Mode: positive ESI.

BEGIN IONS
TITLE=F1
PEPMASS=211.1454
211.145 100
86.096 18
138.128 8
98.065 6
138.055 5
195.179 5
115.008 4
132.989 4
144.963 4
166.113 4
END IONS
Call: Ion C11H19N2O2+, likely [M+H]+ of C11H18N2O2; structure open. Eluted at 214 s.

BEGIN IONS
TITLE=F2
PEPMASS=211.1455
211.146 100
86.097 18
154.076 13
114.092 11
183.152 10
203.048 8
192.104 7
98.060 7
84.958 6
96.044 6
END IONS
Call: Tentatively Cyclo(proline-leucine), CC(C)CC1NC(=O)C2CCCN2C1=O or a related isomer (C11H18N2O2, [M+H]+). Eluted at 216 s.

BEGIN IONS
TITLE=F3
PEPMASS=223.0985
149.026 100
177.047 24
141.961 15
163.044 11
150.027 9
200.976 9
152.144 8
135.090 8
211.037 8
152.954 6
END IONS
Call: Best ion formula, uncertain: C12H15O4+. This scan alone may not settle the call. Some main peaks are unassigned, so the spectrum may be mixed. Eluted at 213 s.

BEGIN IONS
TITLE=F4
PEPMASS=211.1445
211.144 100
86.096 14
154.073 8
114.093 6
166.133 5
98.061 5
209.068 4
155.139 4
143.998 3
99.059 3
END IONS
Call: Tentatively Cyclo(proline-leucine), CC(C)CC1NC(=O)C2CCCN2C1=O or a related isomer (C11H18N2O2, [M+H]+). Eluted at 230 s.

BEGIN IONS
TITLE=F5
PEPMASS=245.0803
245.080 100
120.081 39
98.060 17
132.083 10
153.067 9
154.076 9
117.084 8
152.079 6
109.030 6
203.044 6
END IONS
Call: No confident match or formula. Eluted at 212 s.

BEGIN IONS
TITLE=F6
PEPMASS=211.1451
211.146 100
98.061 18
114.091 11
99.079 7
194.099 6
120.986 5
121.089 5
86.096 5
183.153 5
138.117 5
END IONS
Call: Ion C11H19N2O2+, likely [M+H]+ of C11H18N2O2; structure open. Eluted at 192 s.

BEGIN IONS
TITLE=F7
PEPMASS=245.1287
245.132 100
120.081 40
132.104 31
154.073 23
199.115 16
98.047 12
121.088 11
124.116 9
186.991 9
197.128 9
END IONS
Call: Small ions: 120.081 C8H10N+. Eluted at 207 s.

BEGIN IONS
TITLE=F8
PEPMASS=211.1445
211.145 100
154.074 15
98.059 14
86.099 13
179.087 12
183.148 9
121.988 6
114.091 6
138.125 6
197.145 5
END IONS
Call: Tentatively Cyclo(proline-leucine), CC(C)CC1NC(=O)C2CCCN2C1=O or a related isomer (C11H18N2O2, [M+H]+). Eluted at 195 s.

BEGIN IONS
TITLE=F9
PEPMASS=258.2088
86.096 100 C5H12N+ (loss of C9H16O3)
132.103 76
127.110 18
193.020 9
212.201 8 C13H26NO+ (loss of CH2O2)
174.990 6
181.985 6
221.953 6
233.127 5
132.045 5
END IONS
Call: Ion C14H28NO3+, likely [M+H]+ of C14H27NO3; structure open. Class: Carboxylic acids and derivatives. This scan alone may not settle the call. (p = 0.86). Eluted at 224 s.

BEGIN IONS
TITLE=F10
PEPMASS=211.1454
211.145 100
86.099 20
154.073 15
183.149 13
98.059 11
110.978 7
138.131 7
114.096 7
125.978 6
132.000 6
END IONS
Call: Best ion formula, uncertain: C11H19N2O2+. Eluted at 233 s.

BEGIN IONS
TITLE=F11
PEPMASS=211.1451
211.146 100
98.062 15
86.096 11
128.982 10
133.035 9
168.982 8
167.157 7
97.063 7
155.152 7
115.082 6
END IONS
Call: Small ions: 86.096 C5H12N+. Eluted at 235 s.

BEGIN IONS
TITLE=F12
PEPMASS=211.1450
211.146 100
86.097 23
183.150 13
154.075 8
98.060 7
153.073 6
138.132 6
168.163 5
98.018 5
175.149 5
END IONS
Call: Neutral losses: CO to 183.150. Small ions: 86.097 C5H12N+. Eluted at 231 s.

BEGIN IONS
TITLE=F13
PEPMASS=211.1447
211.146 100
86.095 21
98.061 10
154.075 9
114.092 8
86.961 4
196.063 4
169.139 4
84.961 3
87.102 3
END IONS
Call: Small ions: 114.092 C6H12NO+, 98.061 C5H8NO+. Eluted at 218 s.

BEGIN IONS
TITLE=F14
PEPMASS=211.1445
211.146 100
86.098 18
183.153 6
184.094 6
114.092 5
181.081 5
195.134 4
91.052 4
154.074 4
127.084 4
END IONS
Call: Composition C11H19N2O2+; not identified further. Eluted at 197 s.

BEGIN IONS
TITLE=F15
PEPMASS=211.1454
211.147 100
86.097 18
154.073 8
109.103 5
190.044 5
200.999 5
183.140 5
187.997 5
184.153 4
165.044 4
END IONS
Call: Small ions: 86.097 C5H12N+. Eluted at 236 s.

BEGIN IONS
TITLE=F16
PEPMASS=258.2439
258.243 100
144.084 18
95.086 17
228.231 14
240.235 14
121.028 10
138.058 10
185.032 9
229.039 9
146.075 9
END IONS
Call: Best ion formula, uncertain: C15H32NO2+. Eluted at 212 s.

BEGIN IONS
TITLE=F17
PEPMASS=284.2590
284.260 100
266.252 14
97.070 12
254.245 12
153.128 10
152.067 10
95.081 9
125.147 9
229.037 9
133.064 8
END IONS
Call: Best ion formula, uncertain: C17H34NO2+. Eluted at 222 s.

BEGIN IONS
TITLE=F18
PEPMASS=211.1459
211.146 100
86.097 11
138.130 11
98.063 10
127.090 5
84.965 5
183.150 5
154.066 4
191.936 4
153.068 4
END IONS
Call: Tentatively Cyclo(proline-leucine), CC(C)CC1NC(=O)C2CCCN2C1=O or a related isomer (C11H18N2O2, [M+H]+). Eluted at 217 s.

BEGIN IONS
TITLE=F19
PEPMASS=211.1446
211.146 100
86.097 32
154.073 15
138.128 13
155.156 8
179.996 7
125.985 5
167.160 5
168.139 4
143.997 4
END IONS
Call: Ion C11H19N2O2+, likely [M+H]+ of C11H18N2O2; structure open. Eluted at 234 s.

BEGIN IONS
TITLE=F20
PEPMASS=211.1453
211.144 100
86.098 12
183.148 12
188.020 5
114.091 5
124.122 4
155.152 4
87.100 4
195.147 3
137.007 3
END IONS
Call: Composition C11H19N2O2+; not identified further. Eluted at 208 s.

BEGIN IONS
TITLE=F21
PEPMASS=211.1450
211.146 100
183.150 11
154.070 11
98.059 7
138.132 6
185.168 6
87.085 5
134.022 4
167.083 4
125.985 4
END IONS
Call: Tentatively Cyclo(proline-leucine), CC(C)CC1NC(=O)C2CCCN2C1=O or a related isomer (C11H18N2O2, [M+H]+). Eluted at 211 s.

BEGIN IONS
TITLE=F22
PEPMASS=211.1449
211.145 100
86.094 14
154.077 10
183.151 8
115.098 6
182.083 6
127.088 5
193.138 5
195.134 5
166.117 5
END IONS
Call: Ion C11H19N2O2+, likely [M+H]+ of C11H18N2O2; structure open. Eluted at 209 s.

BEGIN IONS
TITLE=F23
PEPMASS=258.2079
132.102 100 C6H14NO2+ (loss of C8H14O)
86.097 76 C5H12N+ (loss of C9H16O3)
127.114 23
133.106 8
87.102 6
128.117 3
212.199 3
END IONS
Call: Ion C14H28NO3+, likely [M+H]+ of C14H27NO3; structure open. Class: Carboxylic acids and derivatives. This scan alone may not settle the call. (p = 0.91). Eluted at 225 s.
Ranked candidates for C14H27NO3 [M+H]+: 0.19 Leu-C8:0, CCCCCCCC(=O)NC(CC(C)C)C(=O)O; 0.03 2-(3,5-dimethylhexanoylamino)hexanoic acid, CCCCC(NC(=O)CC(C)CC(C)C)C(=O)O; 0.78 something else

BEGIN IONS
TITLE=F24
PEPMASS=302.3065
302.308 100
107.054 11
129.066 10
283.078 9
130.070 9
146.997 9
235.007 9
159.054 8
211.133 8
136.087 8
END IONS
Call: Best ion formula, uncertain: C18H40NO2+. Eluted at 236 s.

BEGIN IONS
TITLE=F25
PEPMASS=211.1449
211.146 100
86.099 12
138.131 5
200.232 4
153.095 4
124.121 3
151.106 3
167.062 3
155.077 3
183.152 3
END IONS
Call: Ion C11H19N2O2+, likely [M+H]+ of C11H18N2O2; structure open. Eluted at 219 s.

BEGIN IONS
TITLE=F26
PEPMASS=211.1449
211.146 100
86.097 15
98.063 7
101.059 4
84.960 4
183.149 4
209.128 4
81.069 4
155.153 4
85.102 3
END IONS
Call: Ion C11H19N2O2+, likely [M+H]+ of C11H18N2O2; structure open. Eluted at 232 s.

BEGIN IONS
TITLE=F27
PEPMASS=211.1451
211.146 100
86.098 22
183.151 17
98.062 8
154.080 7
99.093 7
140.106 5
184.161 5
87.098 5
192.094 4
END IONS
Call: Best ion formula, uncertain: C11H19N2O2+. Eluted at 233 s.

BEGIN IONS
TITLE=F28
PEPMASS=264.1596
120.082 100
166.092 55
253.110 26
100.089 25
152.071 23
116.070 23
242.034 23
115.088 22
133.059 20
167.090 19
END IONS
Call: Tentatively Phe-C6:0, CCCCCC(=O)NC(Cc1ccccc1)C(=O)O or a related isomer (C15H21NO3, [M+H]+). Some main peaks are unassigned, so the spectrum may be mixed. Eluted at 197 s.

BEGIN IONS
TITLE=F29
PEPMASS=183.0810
183.080 100 C13H11O+ precursor
105.033 97 C7H5O+ (loss of C6H6)
164.081 11
177.979 9
109.081 8
140.039 7
155.119 7
140.070 6
116.988 6
162.017 6
END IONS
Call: Ion C13H11O+, likely [M+H]+ of C13H10O; structure open. (p = 0.79). Eluted at 228 s.
Ranked candidates for C13H10O [M+H]+: 0.43 Benzophenone, O=C(c1ccccc1)c1ccccc1; 0.07 Atractylodin, CC=CC#CC#CC=Cc1ccco1; 0.50 something else

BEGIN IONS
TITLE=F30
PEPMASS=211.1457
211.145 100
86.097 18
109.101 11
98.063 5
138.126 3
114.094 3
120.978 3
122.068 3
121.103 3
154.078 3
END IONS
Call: Composition C11H19N2O2+; not identified further. This scan alone may not settle the call. Eluted at 221 s.

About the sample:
Source given for the study: Homo sapiens
Acquired on: maXis
Extract: SPE, 100% methanol elution
Setting: anaerobic
Medium: tryptic soy broth
Strain: Parabacteroides goldsteinii CC87F
Method: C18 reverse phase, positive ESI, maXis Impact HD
Material: culture supernatant
Data set: HMP cultures full set
